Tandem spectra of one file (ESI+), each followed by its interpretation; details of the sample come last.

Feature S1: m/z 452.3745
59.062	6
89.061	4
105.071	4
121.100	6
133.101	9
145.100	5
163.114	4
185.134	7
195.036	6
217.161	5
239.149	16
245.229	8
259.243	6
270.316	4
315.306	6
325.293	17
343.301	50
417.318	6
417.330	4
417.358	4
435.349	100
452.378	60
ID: Tentatively the lipid MG 24:4 (C27H46O4, [M+NH4]+). RT = 4.0 min.
Peaks: 452.378 = precursor; 435.349 = C27H47O4+; 343.301 = C24H39O+; 315.306 = C23H39+; 259.243 = C19H31+; 245.229 = C18H29+; 217.161 = C15H21O+; 185.134 = C14H17+; 163.114 = C11H15O+; 133.101 = C10H13+; 105.071 = C8H9+

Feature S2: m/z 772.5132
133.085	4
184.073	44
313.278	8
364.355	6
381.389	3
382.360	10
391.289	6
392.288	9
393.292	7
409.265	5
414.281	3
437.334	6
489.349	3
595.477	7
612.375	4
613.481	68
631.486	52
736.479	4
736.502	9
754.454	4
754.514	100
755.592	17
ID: Tentative composition C41H75NO10P+. Class: Glycerophospholipids. RT = 4.1 min.
Peaks: 631.486 = C39H68O4P+; 184.073 = C5H15NO4P+

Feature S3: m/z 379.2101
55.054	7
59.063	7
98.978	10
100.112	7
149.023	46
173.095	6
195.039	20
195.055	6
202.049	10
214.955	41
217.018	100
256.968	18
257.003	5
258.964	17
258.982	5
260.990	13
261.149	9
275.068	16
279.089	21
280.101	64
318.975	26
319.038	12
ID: Fragments with one fitting formula: 100.112 C6H14N+, 55.054 C4H7+. RT = 4.4 min

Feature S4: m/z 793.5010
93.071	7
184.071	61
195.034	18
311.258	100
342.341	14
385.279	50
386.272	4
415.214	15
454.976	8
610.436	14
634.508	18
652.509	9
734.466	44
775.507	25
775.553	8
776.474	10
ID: Neutral losses: NH3 to 776.474. Fragments with one fitting formula: 93.071 C7H9+. RT = 4.5 min

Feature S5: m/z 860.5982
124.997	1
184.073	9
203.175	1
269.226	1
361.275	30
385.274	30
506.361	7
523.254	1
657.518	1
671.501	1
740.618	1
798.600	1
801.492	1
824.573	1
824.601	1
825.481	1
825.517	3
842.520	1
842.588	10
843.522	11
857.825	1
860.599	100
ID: Tentative composition C46H87NO11P+. RT = 4.6 min.
Chance of each structure for C46H87NO11P [M+H]+: 9% CCCCCCCCCCCCCCCCCC(=O)OCC(COP(=O)(O)OCC[N+](C)(C)C)OC(=O)CCCCCCC1C(O)CC(=O)C1C=CC(O)CCCCC; 4% CCCCCCCCCCCCCCCCCC(=O)OC(COC(=O)CCCCCCC1C(O)CC(=O)C1C=CC(O)CCCCC)COP(=O)(O)OCC[N+](C)(C)C; 87% none of these
Peaks: 860.599 = precursor; 842.588 = C46H85NO10P+; 506.361 = C26H53NO6P+; 361.275 = C23H37O3+; 184.073 = C5H15NO4P+

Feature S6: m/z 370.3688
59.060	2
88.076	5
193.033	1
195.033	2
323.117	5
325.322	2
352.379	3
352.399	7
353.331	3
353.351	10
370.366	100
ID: Fragments with one fitting formula: 88.076 C4H10NO+, 59.060 C2H7N2+. RT = 4.9 min

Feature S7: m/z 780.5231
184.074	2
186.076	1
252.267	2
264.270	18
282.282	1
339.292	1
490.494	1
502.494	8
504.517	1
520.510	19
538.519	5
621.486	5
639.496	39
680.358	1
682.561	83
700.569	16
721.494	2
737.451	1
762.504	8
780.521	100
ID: Neutral losses: SO3 to 700.569. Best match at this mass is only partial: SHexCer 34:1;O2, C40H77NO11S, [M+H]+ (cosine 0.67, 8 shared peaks). RT = 4.9 min

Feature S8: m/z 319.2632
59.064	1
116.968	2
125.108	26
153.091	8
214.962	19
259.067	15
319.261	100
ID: Ion formula C19H36NaO2+; adduct and structure open. Another ion of the same compound would help confirm this. RT = 4.9 min

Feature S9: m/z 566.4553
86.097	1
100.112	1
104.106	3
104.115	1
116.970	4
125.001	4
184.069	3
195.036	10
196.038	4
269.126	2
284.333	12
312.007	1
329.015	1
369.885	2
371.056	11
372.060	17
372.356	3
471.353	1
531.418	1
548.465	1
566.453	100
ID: Fragments with one fitting formula: 104.106 C5H14NO+, 100.112 C6H14N+, 86.097 C5H12N+. RT = 5.0 min

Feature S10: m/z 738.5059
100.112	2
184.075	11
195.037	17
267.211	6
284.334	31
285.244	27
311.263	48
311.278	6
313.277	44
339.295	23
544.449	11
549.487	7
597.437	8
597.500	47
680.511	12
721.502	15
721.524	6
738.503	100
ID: Tentative composition C41H73NO8P+. RT = 5.0 min.
Peaks: 738.503 = precursor; 597.500 = C36H70O4P+; 549.487 = C35H65O4+; 285.244 = C17H33O3+; 284.334 = C19H42N+

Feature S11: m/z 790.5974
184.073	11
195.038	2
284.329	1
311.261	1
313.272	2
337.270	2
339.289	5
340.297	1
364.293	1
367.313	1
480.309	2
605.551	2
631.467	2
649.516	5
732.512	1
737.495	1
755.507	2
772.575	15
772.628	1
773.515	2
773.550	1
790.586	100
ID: Tentative composition C43H85NO9P+. RT = 5.0 min.
Peaks: 649.516 = C36H74O7P+; 605.551 = C39H73O4+; 480.309 = C23H47NO7P+; 339.289 = C21H39O3+; 313.272 = C19H37O3+; 184.073 = C5H15NO4P+

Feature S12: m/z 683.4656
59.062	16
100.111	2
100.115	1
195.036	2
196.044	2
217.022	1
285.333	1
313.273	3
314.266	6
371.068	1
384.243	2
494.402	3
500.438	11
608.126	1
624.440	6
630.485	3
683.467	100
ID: Tentative composition C38H68O8P+. Another ion of the same compound would help confirm this. RT = 5.0 min

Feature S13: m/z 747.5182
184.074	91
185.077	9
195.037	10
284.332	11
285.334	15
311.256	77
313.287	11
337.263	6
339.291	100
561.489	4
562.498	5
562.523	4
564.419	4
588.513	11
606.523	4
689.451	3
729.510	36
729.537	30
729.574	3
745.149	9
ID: Neutral losses: H2O to 729.510. RT = 5.0 min

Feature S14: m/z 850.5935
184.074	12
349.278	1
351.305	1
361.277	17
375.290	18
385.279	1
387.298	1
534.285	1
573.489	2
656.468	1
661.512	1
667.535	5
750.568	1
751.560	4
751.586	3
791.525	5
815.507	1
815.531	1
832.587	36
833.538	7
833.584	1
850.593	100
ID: Neutral losses: H2O to 832.587, C3H9N to 791.525. RT = 5.2 min

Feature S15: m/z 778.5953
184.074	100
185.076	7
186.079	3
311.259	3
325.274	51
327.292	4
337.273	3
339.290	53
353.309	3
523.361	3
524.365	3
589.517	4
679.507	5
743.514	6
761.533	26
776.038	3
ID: C42H85NO9P+; most likely C42H84NO9P as [M+H]+. No structure assigned. RT = 5.4 min.
Peaks: 679.507 = C40H72O6P+; 339.290 = C21H39O3+; 325.274 = C20H37O3+; 184.074 = C5H15NO4P+

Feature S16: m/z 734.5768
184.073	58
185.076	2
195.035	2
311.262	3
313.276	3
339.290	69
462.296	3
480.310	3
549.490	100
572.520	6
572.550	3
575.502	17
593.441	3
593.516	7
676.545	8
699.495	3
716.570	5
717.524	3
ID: Candidate ion formulas, none certain: C39H81N3O7P+ (score 0.16, explains 94%). RT = 5.5 min

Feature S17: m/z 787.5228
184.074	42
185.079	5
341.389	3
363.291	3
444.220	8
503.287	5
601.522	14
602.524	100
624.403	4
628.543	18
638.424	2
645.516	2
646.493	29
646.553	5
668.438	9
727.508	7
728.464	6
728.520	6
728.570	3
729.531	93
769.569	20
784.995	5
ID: Tentatively the lipid PS 35:4 (C41H72NO10P, [M+NH4]+). RT = 5.6 min

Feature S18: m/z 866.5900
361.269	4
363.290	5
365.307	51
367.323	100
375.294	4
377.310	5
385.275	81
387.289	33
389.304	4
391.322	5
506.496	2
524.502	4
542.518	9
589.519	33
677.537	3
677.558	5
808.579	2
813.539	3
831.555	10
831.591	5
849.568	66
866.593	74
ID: C48H85NO10P+; most likely C48H81O10P as [M+NH4]+. No structure assigned. RT = 5.6 min.
Peaks: 866.593 = precursor; 849.568 = C48H82O10P+; 831.555 = C48H80O9P+; 589.519 = C38H69O4+; 542.518 = C33H68NO4+; 524.502 = C33H66NO3+; 391.322 = C25H43O3+; 389.304 = C25H41O3+; 387.289 = C25H39O3+; 367.323 = C23H43O3+; 365.307 = C23H41O3+; 363.290 = C23H39O3+

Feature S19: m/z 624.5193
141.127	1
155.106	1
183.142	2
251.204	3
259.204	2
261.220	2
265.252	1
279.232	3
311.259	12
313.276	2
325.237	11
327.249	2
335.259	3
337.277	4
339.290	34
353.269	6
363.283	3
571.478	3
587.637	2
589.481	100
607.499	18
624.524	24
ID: Neutral losses: H2O + NH3 to 589.481. Candidate ion formulas, none certain: C37H70NO6+ (score 0.65, explains 82%). Top candidate: [M+NH4]+ of C37H66O6. If C37H70NO6+: fragment formulas: 607.499 C37H67O6+, 589.481 C37H65O5+, 353.269 C21H37O4+, 339.290 C21H39O3+, 325.237 C19H33O4+, 311.259 C19H35O3+. RT = 5.8 min

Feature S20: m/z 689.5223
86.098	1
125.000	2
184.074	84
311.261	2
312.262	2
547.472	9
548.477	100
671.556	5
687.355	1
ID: Candidate ion formulas, none certain: C37H74N2O7P+ (score 0.21, explains 85%). RT = 5.8 min

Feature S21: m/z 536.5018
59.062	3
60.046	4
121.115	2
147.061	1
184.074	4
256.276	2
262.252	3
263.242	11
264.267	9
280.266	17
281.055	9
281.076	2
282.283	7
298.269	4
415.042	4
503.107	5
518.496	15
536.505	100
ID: C34H66NO3+; most likely C34H65NO3 as [M+H]+. No structure assigned. RT = 5.9 min

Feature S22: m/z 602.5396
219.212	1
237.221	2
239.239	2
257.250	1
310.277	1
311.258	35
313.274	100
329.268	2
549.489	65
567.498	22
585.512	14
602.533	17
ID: Tentative composition C35H72NO6+. RT = 6.1 min.
Peaks: 602.533 = precursor; 585.512 = C35H69O6+; 567.498 = C35H67O5+; 549.489 = C35H65O4+; 313.274 = C19H37O3+; 311.258 = C19H35O3+

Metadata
Sample origin: Homo sapiens
Material: cultured liver cells
Method: positive mode QTOF
Strain: HepG2
Title: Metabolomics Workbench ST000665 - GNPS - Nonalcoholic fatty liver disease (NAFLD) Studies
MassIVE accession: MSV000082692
